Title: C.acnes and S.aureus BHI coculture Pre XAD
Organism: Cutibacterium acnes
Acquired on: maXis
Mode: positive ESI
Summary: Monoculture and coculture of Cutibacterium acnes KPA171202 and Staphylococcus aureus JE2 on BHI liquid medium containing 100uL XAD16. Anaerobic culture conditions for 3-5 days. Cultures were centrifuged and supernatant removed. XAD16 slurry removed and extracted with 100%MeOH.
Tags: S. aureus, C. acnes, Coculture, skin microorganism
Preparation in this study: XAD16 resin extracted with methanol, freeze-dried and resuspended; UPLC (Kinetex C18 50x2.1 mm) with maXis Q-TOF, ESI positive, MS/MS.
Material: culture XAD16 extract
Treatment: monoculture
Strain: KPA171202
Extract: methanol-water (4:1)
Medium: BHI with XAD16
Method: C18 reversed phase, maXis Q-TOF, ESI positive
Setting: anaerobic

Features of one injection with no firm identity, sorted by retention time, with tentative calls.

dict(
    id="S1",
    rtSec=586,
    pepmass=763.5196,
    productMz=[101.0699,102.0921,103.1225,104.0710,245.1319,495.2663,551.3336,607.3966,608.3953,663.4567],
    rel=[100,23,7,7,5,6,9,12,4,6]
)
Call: Low-mass fragments fit 104.0710 C4H10NO2+, 103.1225 C5H15N2+, 102.0921 C5H12NO+.

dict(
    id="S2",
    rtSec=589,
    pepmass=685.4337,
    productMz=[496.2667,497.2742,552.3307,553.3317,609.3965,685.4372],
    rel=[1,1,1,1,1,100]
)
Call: Ion formula probably C42H63NaO4P+. Another ion of the same compound would help confirm this.

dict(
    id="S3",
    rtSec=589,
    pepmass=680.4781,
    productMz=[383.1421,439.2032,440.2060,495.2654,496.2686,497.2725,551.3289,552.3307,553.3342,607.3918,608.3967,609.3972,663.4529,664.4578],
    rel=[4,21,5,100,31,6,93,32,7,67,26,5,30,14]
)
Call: Likely Tris(2,4-di-tert-butylphenyl)phosphate, CC(C)(C)c1ccc(OP(=O)(Oc2ccc(C(C)(C)C)cc2C(C)(C)C)Oc2ccc(C(C)(C)C)cc2C(C)(C)C)c(C(C)(C)C)c1 (C42H63O4P, [M+NH4]+). Likely class: Organic phosphoric acids and derivatives. Confidence 0.80.
Chance of each structure for C42H63O4P [M+NH4]+: Tris(2,4-di-tert-butylphenyl)phosphate, CC(C)(C)c1ccc(OP(=O)(Oc2ccc(C(C)(C)C)cc2C(C)(C)C)Oc2ccc(C(C)(C)C)cc2C(C)(C)C)c(C(C)(C)C)c1: 0.80; other: 0.20
Assigned peaks: 383.1421 C22H24O4P+; 439.2032 C26H32O4P+; 495.2654 C30H40O4P+; 551.3289 C34H48O4P+; 607.3918 C38H56O4P+ loss of C4H11N; 663.4529 C42H64O4P+ loss of NH3

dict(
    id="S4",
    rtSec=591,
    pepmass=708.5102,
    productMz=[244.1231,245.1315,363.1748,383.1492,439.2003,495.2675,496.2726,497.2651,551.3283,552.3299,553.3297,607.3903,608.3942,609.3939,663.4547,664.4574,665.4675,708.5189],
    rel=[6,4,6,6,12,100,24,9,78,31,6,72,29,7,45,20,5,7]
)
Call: Losses from the precursor: C2H7N to 663.4547. Tentative formulas, best first: C46H66N3O3+ 0.09.

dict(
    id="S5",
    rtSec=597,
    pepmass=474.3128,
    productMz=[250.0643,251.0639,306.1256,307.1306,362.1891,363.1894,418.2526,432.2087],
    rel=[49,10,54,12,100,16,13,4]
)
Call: Ion formula probably C28H45NO3P+. Likely class: Benzene and substituted derivatives. Confidence 0.72.
Chance of each structure for C28H44NO3P [M+H]+: CC(C)(C)c1ccc(OP(N)(=O)Oc2ccc(C(C)(C)C)cc2C(C)(C)C)c(C(C)(C)C)c1 (in silico): 0.18; other: 0.82
Assigned peaks: 306.1256 C16H21NO3P+; 362.1891 C20H29NO3P+; 418.2526 C24H37NO3P+ loss of C4H8

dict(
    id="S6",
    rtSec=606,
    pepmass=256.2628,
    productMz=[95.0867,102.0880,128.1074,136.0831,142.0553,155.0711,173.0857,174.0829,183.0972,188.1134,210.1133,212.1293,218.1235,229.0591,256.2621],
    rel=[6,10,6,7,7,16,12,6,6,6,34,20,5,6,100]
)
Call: Low-mass fragments fit 128.1074 C7H14NO+.

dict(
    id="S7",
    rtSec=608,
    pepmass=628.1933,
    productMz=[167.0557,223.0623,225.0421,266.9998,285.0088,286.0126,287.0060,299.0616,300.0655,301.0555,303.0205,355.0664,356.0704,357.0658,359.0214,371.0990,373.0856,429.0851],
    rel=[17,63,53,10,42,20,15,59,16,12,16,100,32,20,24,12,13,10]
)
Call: Likely siloxane background ion. Confidence 0.95.

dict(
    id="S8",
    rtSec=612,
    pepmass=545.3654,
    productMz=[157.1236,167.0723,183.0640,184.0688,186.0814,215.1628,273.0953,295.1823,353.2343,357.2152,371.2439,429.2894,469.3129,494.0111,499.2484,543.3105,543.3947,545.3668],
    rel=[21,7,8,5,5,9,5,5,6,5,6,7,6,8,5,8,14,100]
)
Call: Ion formula probably C27H54NaO9+. Another ion of the same compound would help confirm this.

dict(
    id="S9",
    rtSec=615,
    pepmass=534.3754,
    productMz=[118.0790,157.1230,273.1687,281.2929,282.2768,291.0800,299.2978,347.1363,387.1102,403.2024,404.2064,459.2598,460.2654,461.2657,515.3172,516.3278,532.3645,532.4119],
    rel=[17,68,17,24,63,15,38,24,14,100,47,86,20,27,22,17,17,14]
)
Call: Low-mass fragments fit 157.1230 C9H17O2+.

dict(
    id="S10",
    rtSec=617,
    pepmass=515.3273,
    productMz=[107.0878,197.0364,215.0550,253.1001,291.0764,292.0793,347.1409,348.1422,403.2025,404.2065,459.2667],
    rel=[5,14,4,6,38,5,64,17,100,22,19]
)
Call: C31H48O4P+; most likely C31H47O4P as [M+H]+. No structure assigned. Confidence 0.88.
Chance of each structure for C31H47O4P [M+H]+: CC(=O)CP(=O)(Oc1ccc(C(C)(C)C)cc1C(C)(C)C)Oc1ccc(C(C)(C)C)cc1C(C)(C)C (in silico): 0.06; CC(C)(C)c1cc2c(c(C(C)(C)C)c1)OP(=O)(O)Oc1c(cc(C(C)(C)C)cc1C(C)(C)C)CCC2: 0.06; other: 0.88
Assigned peaks: 197.0364 C9H10O3P+; 253.1001 C13H18O3P+; 347.1409 C19H24O4P+; 403.2025 C23H32O4P+; 459.2667 C27H40O4P+ loss of C4H8

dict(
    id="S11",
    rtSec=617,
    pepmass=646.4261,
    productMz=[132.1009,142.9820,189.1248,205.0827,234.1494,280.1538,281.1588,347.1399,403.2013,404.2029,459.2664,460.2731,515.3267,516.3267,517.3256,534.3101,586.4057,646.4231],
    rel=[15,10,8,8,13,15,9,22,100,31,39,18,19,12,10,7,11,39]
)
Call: Ion formula probably C35H61NNaO8+. This scan alone may not settle the call.

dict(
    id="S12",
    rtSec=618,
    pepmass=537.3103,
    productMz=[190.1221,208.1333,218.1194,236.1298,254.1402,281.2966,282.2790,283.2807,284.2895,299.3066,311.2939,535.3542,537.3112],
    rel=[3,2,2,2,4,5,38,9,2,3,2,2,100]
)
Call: Ion formula probably C31H47NaO4P+. Another ion of the same compound would help confirm this.

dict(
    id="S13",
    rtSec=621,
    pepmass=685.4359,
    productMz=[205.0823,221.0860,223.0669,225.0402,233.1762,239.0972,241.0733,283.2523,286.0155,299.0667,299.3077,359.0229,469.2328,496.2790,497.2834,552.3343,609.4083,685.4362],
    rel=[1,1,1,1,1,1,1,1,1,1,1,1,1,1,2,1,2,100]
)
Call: The ion is C42H63NaO4P+. Another ion of the same compound would help confirm this.

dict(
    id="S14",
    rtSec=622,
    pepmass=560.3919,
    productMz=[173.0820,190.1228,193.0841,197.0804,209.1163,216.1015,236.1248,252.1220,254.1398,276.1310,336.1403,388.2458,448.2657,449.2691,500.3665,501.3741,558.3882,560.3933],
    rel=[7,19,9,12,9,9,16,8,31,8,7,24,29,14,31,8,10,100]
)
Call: The ion is C31H55NNaO6+. Confidence 0.95.
Assigned peaks: 173.0820 C8H13O4+; 190.1228 C12H16NO+; 193.0841 C9H14NaO3+; 197.0804 C10H13O4+; 216.1015 C13H14NO2+; 252.1220 C11H19NNaO4+; 254.1398 C13H20NO4+; 388.2458 C21H35NNaO4+; 448.2657 C23H39NNaO6+

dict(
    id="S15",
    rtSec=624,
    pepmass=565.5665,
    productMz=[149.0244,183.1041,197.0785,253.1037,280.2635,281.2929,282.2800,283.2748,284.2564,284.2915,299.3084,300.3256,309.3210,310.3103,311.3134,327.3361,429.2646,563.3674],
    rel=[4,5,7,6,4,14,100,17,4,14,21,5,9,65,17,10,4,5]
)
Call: Tentatively N-[2-(hexadecanoylamino)ethyl]octadecanamide, CCCCCCCCCCCCCCCCCC(=O)NCCNC(=O)CCCCCCCCCCCCCCC or a related isomer (C36H72N2O2, [M+H]+). This scan alone may not settle the call. Confidence 0.69.
Chance of each structure for C36H72N2O2 [M+H]+: N-[2-(hexadecanoylamino)ethyl]octadecanamide, CCCCCCCCCCCCCCCCCC(=O)NCCNC(=O)CCCCCCCCCCCCCCC: 0.69; other: 0.31
Assigned peaks: 280.2635 C18H34NO+; 282.2800 C18H36NO+; 283.2748 C17H35N2O+; 300.3256 C19H42NO+; 310.3103 C20H40NO+; 327.3361 C20H43N2O+

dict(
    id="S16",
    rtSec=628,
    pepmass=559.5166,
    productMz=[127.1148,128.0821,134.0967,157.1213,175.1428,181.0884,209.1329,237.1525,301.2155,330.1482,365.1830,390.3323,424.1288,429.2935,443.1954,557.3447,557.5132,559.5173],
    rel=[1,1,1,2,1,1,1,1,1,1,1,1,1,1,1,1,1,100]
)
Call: The ion is C34H68N2NaO2+. Another ion of the same compound would help confirm this.

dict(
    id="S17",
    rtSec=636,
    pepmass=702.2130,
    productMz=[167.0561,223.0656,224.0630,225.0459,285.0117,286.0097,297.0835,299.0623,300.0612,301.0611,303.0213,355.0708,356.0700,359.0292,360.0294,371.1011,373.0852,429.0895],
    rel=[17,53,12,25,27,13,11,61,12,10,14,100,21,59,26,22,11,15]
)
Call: Likely siloxane background ion. Confidence 0.95.

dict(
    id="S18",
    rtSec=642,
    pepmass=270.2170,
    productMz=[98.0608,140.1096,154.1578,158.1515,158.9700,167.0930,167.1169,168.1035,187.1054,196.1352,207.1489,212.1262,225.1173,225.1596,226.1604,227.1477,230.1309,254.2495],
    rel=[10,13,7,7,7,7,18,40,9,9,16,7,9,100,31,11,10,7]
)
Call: Ion formula probably C14H28N3O2+. This scan alone may not settle the call.

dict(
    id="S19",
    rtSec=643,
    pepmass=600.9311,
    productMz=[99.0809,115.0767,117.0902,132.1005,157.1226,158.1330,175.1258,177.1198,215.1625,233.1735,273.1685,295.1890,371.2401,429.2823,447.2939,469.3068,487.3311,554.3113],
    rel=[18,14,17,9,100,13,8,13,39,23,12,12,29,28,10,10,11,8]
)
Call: Low-mass fragments fit 157.1226 C9H17O2+, 99.0809 C6H11O+.

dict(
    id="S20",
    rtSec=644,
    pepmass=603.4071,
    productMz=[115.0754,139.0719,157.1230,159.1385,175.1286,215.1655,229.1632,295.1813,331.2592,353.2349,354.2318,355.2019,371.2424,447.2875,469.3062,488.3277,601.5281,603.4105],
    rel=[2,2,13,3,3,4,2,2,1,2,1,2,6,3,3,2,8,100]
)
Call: Ion formula probably C30H60NaO10+. This scan alone may not settle the call.

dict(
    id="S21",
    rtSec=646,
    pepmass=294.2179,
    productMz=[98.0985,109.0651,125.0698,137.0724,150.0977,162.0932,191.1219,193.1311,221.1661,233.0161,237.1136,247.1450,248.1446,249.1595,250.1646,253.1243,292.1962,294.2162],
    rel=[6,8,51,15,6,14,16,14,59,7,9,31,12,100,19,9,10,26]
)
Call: Ion formula probably C16H28N3O2+. This scan alone may not settle the call.

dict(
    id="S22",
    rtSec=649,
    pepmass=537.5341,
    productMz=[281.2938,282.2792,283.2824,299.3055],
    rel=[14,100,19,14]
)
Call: Tentatively N-[2-(hexadecanoylamino)ethyl]hexadecanamide, CCCCCCCCCCCCCCCC(=O)NCCNC(=O)CCCCCCCCCCCCCCC or a related isomer (C34H68N2O2, [M+H]+). Confidence 0.68.
Chance of each structure for C34H68N2O2 [M+H]+: N-[2-(hexadecanoylamino)ethyl]hexadecanamide, CCCCCCCCCCCCCCCC(=O)NCCNC(=O)CCCCCCCCCCCCCCC: 0.68; other: 0.32
Assigned peaks: 282.2792 C18H36NO+; 299.3055 C18H39N2O+

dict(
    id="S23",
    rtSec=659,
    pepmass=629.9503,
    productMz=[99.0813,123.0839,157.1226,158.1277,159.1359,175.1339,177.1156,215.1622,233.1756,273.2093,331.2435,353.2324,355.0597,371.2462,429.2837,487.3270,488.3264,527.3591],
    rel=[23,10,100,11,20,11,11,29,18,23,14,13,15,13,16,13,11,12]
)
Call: Low-mass fragments fit 157.1226 C9H17O2+, 99.0813 C6H11O+.

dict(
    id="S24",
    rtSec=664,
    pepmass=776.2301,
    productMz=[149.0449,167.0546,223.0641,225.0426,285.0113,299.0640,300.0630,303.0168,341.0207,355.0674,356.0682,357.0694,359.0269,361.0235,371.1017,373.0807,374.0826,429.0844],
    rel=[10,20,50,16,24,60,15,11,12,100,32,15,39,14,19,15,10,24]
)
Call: Likely siloxane background ion. Confidence 0.95.

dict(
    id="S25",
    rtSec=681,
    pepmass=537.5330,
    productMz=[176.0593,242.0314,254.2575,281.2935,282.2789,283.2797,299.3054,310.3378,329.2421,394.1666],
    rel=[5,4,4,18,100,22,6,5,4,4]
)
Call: Tentatively N-[2-(hexadecanoylamino)ethyl]hexadecanamide, CCCCCCCCCCCCCCCC(=O)NCCNC(=O)CCCCCCCCCCCCCCC or a related isomer (C34H68N2O2, [M+H]+). This scan alone may not settle the call. Confidence 0.60.
Chance of each structure for C34H68N2O2 [M+H]+: N-[2-(hexadecanoylamino)ethyl]hexadecanamide, CCCCCCCCCCCCCCCC(=O)NCCNC(=O)CCCCCCCCCCCCCCC: 0.60; other: 0.40
Assigned peaks: 282.2789 C18H36NO+; 299.3054 C18H39N2O+
